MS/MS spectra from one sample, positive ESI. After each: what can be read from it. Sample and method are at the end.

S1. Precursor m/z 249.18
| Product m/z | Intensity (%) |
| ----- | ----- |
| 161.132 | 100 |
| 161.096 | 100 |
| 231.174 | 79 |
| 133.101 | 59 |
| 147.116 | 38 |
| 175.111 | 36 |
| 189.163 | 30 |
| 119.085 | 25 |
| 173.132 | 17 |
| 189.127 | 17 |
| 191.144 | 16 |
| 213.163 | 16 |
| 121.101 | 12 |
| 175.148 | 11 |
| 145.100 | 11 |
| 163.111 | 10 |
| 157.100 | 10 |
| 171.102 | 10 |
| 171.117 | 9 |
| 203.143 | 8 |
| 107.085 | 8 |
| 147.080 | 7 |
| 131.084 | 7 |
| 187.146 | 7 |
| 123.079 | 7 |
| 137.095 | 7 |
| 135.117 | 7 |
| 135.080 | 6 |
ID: Not annotated. RT = 622 s

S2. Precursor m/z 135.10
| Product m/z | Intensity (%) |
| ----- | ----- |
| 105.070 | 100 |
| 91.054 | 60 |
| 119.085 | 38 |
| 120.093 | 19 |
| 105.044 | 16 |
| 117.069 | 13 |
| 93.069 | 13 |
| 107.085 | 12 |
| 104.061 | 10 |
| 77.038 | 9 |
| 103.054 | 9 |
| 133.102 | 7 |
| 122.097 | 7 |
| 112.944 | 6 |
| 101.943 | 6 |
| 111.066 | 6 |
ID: Unassigned. RT = 788 s

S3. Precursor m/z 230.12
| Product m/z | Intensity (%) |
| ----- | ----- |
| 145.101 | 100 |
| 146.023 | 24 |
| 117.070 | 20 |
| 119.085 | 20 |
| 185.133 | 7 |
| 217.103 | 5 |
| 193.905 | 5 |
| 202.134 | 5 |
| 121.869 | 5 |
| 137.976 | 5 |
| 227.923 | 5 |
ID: No confident match or formula. RT = 599 s

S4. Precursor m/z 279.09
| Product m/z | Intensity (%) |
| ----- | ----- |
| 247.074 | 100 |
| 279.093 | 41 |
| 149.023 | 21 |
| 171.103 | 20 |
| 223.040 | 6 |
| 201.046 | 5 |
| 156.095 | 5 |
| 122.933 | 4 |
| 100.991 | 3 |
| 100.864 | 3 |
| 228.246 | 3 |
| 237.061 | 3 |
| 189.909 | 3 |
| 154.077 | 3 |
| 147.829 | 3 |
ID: No confident match or formula. RT = 597 s

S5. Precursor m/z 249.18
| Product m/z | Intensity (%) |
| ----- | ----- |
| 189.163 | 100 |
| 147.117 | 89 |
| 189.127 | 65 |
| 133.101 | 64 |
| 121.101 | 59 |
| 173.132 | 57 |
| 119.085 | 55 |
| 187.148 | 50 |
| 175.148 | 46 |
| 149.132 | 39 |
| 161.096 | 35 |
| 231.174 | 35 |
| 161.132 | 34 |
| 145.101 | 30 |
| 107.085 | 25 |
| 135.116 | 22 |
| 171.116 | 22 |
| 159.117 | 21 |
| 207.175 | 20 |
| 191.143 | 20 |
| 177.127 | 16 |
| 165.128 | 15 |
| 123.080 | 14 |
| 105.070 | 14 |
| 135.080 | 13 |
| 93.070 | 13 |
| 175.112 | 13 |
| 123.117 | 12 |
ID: Unassigned. RT = 637 s

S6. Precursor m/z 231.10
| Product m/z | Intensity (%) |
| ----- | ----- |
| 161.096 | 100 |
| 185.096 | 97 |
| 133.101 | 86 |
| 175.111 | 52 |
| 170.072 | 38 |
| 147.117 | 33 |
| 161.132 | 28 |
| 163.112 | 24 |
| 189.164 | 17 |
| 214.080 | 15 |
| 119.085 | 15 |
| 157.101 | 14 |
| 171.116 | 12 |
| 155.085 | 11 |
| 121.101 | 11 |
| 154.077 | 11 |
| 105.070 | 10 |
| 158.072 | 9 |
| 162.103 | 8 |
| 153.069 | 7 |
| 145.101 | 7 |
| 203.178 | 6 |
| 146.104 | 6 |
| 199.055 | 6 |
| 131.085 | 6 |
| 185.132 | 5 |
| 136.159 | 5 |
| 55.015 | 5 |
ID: No annotation. RT = 615 s

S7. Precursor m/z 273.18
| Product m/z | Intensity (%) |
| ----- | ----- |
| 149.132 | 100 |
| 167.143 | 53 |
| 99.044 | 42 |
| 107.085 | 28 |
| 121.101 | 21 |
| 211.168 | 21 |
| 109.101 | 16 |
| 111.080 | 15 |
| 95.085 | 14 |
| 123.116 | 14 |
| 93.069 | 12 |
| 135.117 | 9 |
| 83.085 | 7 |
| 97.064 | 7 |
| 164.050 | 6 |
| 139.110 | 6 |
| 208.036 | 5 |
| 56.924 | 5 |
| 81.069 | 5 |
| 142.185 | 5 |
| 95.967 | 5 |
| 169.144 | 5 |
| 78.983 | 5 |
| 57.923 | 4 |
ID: Not annotated. RT = 669 s

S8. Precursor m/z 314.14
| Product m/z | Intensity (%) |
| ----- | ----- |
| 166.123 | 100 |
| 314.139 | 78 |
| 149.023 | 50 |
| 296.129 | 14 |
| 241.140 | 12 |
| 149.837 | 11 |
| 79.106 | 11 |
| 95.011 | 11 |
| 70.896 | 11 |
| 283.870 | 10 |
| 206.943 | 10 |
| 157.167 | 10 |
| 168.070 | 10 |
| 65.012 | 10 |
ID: No annotation. RT = 665 s

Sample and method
Acquired on: LTQ Orbitrap XL
Preparation in this study: LC-HRMS/MS on LTQ Orbitrap XL, positive electrospray ionization mode.
Study design: Non-target screening of polar organic contaminants in Swiss wastewater effluent using high resolution MS/MS.
Material: wastewater effluent
Method: positive mode, LTQ Orbitrap XL
Dataset: Characterising Swiss Wastewater with HR-MS/MS 2014
